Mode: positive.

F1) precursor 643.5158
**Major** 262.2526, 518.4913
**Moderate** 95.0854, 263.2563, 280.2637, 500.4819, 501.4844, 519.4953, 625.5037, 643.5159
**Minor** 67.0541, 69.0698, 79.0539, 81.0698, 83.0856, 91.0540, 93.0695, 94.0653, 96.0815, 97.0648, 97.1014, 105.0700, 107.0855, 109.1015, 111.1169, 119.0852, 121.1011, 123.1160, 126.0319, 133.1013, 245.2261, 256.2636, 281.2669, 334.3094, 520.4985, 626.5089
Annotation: Ion C36H72N2O5P+, likely [M+H]+ of C36H71N2O5P; structure open. Confidence 0.70. Elutes at 1033 s.
Assigned peaks: 79.0539 = C6H7+; 81.0698 = C6H9+; 83.0856 = C6H11+; 91.0540 = C7H7+; 93.0695 = C7H9+; 94.0653 = C6H8N+; 95.0854 = C7H11+; 97.1014 = C7H13+; 105.0700 = C8H9+; 109.1015 = C8H13+; 119.0852 = C9H11+; 126.0319 = C2H9NO3P+; 133.1013 = C10H13+; 256.2636 = C16H34NO+; 262.2526 = C18H32N+; 280.2637 = C18H34NO+; 334.3094 = C22H40NO+; 500.4819 = C34H62NO+; 518.4913 = C34H64NO2+; 643.5159 = C36H72N2O5P+ precursor
Candidates for C36H71N2O5P [M+H]+, with the chance of each: 56% CCCCCCCCCC=CCCC=CC(O)C(COP(=O)(O)CCN)NC(=O)CCCCCCCCCCCCCCC; 44% something else

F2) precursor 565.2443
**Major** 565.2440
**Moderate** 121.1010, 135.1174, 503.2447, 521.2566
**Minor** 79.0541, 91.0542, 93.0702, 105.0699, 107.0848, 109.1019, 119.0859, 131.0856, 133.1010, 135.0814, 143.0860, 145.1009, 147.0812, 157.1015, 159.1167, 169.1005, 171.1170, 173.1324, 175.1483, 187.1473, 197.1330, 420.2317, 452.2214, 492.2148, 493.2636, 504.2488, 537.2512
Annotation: Neutral losses: CO to 537.2512, CO2 to 521.2566. Low-mass fragments fit 173.1324 C13H17+, 171.1170 C13H15+, 169.1005 C13H13+, 159.1167 C12H15+, 157.1015 C12H13+, 145.1009 C11H13+, 143.0860 C11H11+, 135.1174 C10H15+, 135.0814 C9H11O+, 133.1010 C10H13+, 131.0856 C10H11+, 121.1010 C9H13+, 119.0859 C9H11+, 109.1019 C8H13+, 107.0848 C8H11+, 105.0699 C8H9+, 93.0702 C7H9+, 91.0542 C7H7+, 79.0541 C6H7+. Candidate ion formulas, none certain: C32H37O9+ 0.25. Elutes at 1034 s.

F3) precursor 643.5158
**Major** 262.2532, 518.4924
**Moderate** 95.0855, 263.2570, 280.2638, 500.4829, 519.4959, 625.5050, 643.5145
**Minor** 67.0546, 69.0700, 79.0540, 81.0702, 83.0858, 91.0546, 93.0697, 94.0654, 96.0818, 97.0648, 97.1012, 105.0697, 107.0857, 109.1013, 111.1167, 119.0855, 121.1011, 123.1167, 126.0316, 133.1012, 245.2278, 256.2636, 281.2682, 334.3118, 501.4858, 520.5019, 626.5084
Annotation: Ion C36H72N2O5P+, likely [M+H]+ of C36H71N2O5P; structure open. Confidence 0.70. Elutes at 1034 s.
Assigned peaks: 79.0540 = C6H7+; 81.0702 = C6H9+; 83.0858 = C6H11+; 91.0546 = C7H7+; 94.0654 = C6H8N+; 95.0855 = C7H11+; 97.1012 = C7H13+; 105.0697 = C8H9+; 109.1013 = C8H13+; 119.0855 = C9H11+; 126.0316 = C2H9NO3P+; 133.1012 = C10H13+; 256.2636 = C16H34NO+; 262.2532 = C18H32N+; 280.2638 = C18H34NO+; 334.3118 = C22H40NO+; 500.4829 = C34H62NO+; 518.4924 = C34H64NO2+; 625.5050 = C36H70N2O4P+ (loss of H2O); 643.5145 = C36H72N2O5P+ precursor
Candidates for C36H71N2O5P [M+H]+, with the chance of each: 56% CCCCCCCCCC=CCCC=CC(O)C(COP(=O)(O)CCN)NC(=O)CCCCCCCCCCCCCCC; 44% something else

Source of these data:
Organism or sample type: Orbicella faveolata
Mass spectrometer: impact II
Preparation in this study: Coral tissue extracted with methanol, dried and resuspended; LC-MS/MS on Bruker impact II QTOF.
Treatment: amoxicillin and epoxy
Material: coral tissue extract
Health: healthy (SCTLD absent)
Time: Winter
Setting: ECA
Title: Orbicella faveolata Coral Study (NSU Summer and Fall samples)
